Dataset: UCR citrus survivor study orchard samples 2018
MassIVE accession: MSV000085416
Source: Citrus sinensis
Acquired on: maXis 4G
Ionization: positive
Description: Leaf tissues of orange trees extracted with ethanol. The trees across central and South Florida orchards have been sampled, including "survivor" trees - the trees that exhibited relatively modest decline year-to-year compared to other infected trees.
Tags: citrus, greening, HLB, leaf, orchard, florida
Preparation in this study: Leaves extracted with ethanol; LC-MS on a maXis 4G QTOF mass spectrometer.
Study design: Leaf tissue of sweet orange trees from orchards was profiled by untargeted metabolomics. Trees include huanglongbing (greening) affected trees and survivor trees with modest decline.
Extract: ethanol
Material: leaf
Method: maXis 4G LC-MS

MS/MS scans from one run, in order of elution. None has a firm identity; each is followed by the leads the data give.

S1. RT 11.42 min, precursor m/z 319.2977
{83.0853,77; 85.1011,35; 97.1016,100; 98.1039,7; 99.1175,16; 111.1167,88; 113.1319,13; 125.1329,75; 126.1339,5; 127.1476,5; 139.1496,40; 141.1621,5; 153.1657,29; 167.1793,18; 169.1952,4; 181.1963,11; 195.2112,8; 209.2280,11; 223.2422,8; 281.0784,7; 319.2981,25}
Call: Low-mass fragments fit 167.1793 C12H23+, 125.1329 C9H17+, 111.1167 C8H15+, 99.1175 C7H15+, 97.1016 C7H13+, 85.1011 C6H13+, 83.0853 C6H11+. Formula candidates: C20H40NaO+ 0.08.

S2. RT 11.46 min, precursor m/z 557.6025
{81.0692,17 "C6H9+"; 83.0856,42 "C6H11+"; 85.1009,18 "C6H13+"; 95.0858,58 "C7H11+"; 97.1018,23 "C7H13+"; 109.1017,18 "C8H13+"; 111.1170,35 "C8H15+"; 123.1175,19 "C9H15+"; 125.1335,19 "C9H17+"; 137.1312,19; 139.1476,22 "C10H19+"; 141.1640,13 "C10H21+"; 151.1486,12 "C11H19+"; 153.1620,13; 179.1780,20; 195.2164,13; 291.3065,14; 405.2112,16; 447.2132,22; 533.2578,15; 555.2878,16; 557.5976,100 "C40H77+ precursor"}
Call: Best ion formula, uncertain: C40H77+. Confidence 0.90.

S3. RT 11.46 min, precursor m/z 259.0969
{144.0812,1; 161.0620,3; 172.0895,1; 184.0531,2; 189.0541,5 "C11H9O3+ (C4H6O lost)"; 201.0564,7; 203.0297,1; 205.0515,5; 206.0546,1; 213.0584,3; 217.0508,4; 217.0848,2; 218.0563,2; 227.0708,8 "C14H11O3+ (CH4O lost)"; 228.0772,1; 229.0507,23 "C13H9O4+ (C2H6 lost)"; 230.0520,3; 231.0670,1; 241.0856,1 "C15H13O3+ (H2O lost)"; 243.0637,4; 244.0740,4 "C14H12O4+•"; 259.0969,100 "C15H15O4+ precursor"}
Call: Tentatively Xanthoxyletin, COc1c2c(cc3oc(=O)ccc13)OC(C)(C)C=C2 or a related isomer (C15H14O4, [M+H]+). A better scan would help confirm this. Confidence 0.54.
Ranked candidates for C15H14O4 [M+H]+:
- 4-methoxy-8,8-dimethylpyrano[2,3-f]chromen-2-one, COc1cc(=O)oc2c3c(ccc12)OC(C)(C)C=C3 (0.13)
- Alloxanthoxyletin, COc1cc2oc(=O)ccc2c2c1C=CC(C)(C)O2 (0.10)
- Xanthoxyletin, COc1c2c(cc3oc(=O)ccc13)OC(C)(C)C=C2 (0.09)
- 5-Methoxyseselin, COc1cc2c(c3oc(=O)ccc13)C=CC(C)(C)O2 (0.08)
- 5-methoxy-2,2-dimethylpyrano[3,2-h]chromen-9-one, COc1cc2ccc(=O)oc2c2c1C=CC(C)(C)O2 (0.04)
- none of these (0.56)

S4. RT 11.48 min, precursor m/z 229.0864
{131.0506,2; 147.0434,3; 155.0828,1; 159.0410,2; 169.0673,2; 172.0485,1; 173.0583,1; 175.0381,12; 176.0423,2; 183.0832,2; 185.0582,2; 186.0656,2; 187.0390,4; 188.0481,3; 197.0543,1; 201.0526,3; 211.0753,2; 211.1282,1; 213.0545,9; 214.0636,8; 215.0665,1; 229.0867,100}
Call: Best ion formula, uncertain: C14H13O3+. This spectrum alone may not be enough to confirm it.

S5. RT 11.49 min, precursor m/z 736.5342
{262.2590,1; 306.2785,1 "C20H36NO+"; 316.1412,1; 320.2554,1 "C18H35NNaO2+"; 337.2763,1 "C24H35N+•"; 482.3134,1 "C26H44NO7+"; 572.5252,2 "C34H70NO5+ (C6H5NaO4 lost)"; 573.5359,1; 574.4809,1 "C34H65NNaO4+ (C6H10O5 lost)"; 718.5242,1 "C40H73NNaO8+ (H2O lost)"; 733.5265,1; 736.5336,100 "C40H75NNaO9+ precursor"}
Call: Best ion formula, uncertain: C40H75NNaO9+. A better scan would help confirm this. Confidence 0.69.

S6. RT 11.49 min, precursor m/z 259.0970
{161.0567,3; 171.0814,1 "C12H11O+ (C3H4O3 lost)"; 187.0350,1; 189.0516,6; 199.0705,2; 201.0564,4; 202.0584,1; 203.0705,1 "C12H11O3+ (C3H4O lost)"; 205.0571,3; 213.0554,3 "C13H9O3+ (C2H6O lost)"; 217.0471,4; 217.0827,3; 226.0614,1; 227.0711,10 "C14H11O3+ (CH4O lost)"; 228.0799,2; 229.0497,26 "C13H9O4+ (C2H6 lost)"; 230.0539,4; 231.0648,2 "C13H11O4+ (C2H4 lost)"; 243.0655,3 "C14H11O4+ (CH4 lost)"; 244.0740,4 "C14H12O4+•"; 245.0757,2; 259.0976,100 "C15H15O4+ precursor"}
Call: Tentatively Xanthoxyletin, COc1c2c(cc3oc(=O)ccc13)OC(C)(C)C=C2 or a related isomer (C15H14O4, [M+H]+). Likely class: Coumarins and derivatives. Confidence 0.58.
Ranked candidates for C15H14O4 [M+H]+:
- 4-methoxy-8,8-dimethylpyrano[2,3-f]chromen-2-one, COc1cc(=O)oc2c3c(ccc12)OC(C)(C)C=C3 (0.14)
- Alloxanthoxyletin, COc1cc2oc(=O)ccc2c2c1C=CC(C)(C)O2 (0.11)
- Xanthoxyletin, COc1c2c(cc3oc(=O)ccc13)OC(C)(C)C=C2 (0.10)
- 5-Methoxyseselin, COc1cc2c(c3oc(=O)ccc13)C=CC(C)(C)O2 (0.09)
- 5-methoxy-2,2-dimethylpyrano[3,2-h]chromen-9-one, COc1cc2ccc(=O)oc2c2c1C=CC(C)(C)O2 (0.04)
- none of these (0.52)

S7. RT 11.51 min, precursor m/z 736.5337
{306.2785,3 "C20H36NO+"; 320.2621,1; 337.2715,1 "C19H38NaO3+"; 482.3001,2; 556.4750,1; 574.4726,1; 736.5329,100 "C40H75NNaO9+ precursor"}
Call: Ion C40H75NNaO9+, likely [M+Na]+ of C40H75NO9; structure open. A better scan would help confirm this. Confidence 0.74.

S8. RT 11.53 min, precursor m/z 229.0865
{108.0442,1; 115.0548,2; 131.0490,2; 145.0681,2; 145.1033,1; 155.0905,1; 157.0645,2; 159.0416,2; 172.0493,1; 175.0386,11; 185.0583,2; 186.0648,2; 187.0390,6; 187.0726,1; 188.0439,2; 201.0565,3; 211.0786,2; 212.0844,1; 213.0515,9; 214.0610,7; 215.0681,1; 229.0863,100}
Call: Best ion formula, uncertain: C14H13O3+. May be an in-source fragment.

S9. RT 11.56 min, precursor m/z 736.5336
{104.8731,1; 123.0408,1; 271.1141,1; 306.2776,7 "C18H37NNaO+"; 307.2675,1; 320.2919,1 "C19H39NNaO+"; 328.9554,1; 336.2683,1 "C24H34N+"; 337.2732,2 "C21H37O3+"; 338.2381,1; 411.0850,1; 482.3087,2 "C24H45NNaO7+"; 485.3662,1; 486.3751,1 "C25H53NNaO6+"; 556.4593,1 "C32H62NO6+ (C8H13NaO3 lost)"; 556.5016,1; 574.4701,1 "C32H64NO7+ (C8H11NaO2 lost)"; 613.4731,1 "C38H63NO5+•"; 614.4769,1; 733.5437,1; 734.7523,1; 736.5346,100 "C40H75NNaO9+ precursor"}
Call: Best ion formula, uncertain: C40H75NNaO9+. A better scan would help confirm this. Confidence 0.72.

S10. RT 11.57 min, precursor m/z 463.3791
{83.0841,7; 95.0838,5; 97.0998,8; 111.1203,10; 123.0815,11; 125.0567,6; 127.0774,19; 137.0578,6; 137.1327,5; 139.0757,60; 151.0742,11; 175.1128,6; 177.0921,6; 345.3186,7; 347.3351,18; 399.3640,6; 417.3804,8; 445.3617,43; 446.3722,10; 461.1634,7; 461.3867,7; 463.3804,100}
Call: Composition C29H51O4+; not identified further. A better scan would help confirm this.

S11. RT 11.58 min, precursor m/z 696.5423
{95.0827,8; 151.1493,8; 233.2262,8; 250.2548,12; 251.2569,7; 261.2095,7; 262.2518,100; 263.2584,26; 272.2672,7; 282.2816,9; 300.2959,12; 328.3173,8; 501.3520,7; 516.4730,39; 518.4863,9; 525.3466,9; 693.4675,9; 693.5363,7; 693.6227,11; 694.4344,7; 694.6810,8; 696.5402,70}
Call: Composition C40H74NO8+; not identified further.

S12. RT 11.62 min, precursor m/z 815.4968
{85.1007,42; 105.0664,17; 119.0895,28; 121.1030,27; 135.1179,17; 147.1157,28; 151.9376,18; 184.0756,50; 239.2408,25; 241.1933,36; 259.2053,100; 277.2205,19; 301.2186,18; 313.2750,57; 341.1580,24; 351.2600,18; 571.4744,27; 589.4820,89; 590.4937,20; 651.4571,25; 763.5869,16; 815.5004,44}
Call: Low-mass fragments fit 105.0664 C3H9N2O2+, 85.1007 C6H13+.

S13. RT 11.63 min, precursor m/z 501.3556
{121.0268,1 "C5H6NaO2+"; 150.0280,1; 357.2766,1 "C22H38NaO2+ (C7H12O3 lost)"; 375.2871,13 "C22H40NaO3+ (C7H10O2 lost)"; 376.2968,2; 403.3184,1 "C24H44NaO3+ (C5H6O2 lost)"; 411.2949,1; 457.3674,1 "C28H50NaO3+ (CO2 lost)"; 461.3464,1; 499.2434,1; 501.3560,100 "C29H50NaO5+ precursor"}
Call: Ion C29H50NaO5+, likely [M+Na]+ of C29H50O5; structure open. Another ion of the same compound would help confirm this. Confidence 0.73.

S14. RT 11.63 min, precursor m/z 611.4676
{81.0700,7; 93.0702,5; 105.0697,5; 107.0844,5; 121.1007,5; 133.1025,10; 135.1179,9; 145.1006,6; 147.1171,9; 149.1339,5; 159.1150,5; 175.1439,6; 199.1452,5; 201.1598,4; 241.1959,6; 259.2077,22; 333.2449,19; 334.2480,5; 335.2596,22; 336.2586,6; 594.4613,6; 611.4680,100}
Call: Composition C39H63O5+; not identified further. A better scan would help confirm this.

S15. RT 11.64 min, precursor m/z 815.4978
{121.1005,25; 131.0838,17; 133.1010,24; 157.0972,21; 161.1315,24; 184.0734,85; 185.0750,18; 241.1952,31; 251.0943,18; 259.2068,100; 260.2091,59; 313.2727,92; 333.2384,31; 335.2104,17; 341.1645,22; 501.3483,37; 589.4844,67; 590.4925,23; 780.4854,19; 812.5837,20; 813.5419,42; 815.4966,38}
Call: Low-mass fragments fit 157.0972 C7H13N2O2+, 133.1010 C10H13+.

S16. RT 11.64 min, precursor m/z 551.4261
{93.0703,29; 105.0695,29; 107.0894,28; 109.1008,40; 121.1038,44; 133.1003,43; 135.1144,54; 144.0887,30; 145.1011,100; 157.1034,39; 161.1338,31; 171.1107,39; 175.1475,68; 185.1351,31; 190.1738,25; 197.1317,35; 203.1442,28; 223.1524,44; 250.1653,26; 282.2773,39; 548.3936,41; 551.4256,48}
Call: Composition C40H55O+; not identified further.

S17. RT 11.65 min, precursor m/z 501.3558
{149.0228,1 "C8H5O3+"; 149.0583,1 "C7H10NaO2+"; 150.0280,1; 179.0703,1 "C10H11O3+"; 375.2875,17 "C22H40NaO3+ (C7H10O2 lost)"; 376.2913,3; 457.8420,1; 483.3515,1; 499.3410,1; 501.3564,100 "C29H50NaO5+ precursor"}
Call: Best ion formula, uncertain: C29H50NaO5+. Another ion of the same compound would help confirm this. Confidence 0.80.

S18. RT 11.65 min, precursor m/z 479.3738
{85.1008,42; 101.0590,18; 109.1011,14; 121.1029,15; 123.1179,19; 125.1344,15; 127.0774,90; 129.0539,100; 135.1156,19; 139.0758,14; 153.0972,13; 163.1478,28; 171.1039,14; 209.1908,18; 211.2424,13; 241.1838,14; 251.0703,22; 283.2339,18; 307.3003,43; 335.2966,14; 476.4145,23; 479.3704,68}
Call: Low-mass fragments fit 163.1478 C12H19+, 139.0758 C8H11O2+, 109.1011 C8H13+, 85.1008 C6H13+.

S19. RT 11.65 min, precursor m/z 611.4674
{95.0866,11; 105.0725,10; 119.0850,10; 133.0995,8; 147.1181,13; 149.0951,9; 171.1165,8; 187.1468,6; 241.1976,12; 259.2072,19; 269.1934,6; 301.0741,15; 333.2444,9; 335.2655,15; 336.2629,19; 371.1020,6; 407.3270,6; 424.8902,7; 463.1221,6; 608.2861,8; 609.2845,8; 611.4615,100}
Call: Low-mass fragments fit 171.1165 C13H15+.

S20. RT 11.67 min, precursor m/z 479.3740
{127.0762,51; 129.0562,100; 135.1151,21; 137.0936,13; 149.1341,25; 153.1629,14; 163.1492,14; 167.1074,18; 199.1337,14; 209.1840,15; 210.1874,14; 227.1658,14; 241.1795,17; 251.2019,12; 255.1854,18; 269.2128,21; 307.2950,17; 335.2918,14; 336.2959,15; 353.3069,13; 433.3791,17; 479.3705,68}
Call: Low-mass fragments fit 167.1074 C10H15O2+.

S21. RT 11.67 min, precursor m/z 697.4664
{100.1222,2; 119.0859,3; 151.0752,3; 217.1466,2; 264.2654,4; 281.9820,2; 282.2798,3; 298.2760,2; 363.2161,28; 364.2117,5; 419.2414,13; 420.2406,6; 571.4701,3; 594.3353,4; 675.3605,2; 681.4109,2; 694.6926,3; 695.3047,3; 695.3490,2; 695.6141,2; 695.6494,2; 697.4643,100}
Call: Low-mass fragments fit 119.0859 C9H11+.

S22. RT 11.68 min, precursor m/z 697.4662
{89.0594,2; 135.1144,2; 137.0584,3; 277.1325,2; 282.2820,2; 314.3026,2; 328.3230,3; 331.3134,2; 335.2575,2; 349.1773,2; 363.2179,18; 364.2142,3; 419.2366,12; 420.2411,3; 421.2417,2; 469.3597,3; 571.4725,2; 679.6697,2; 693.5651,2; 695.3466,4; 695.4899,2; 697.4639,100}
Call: Low-mass fragments fit 89.0594 C4H9O2+.
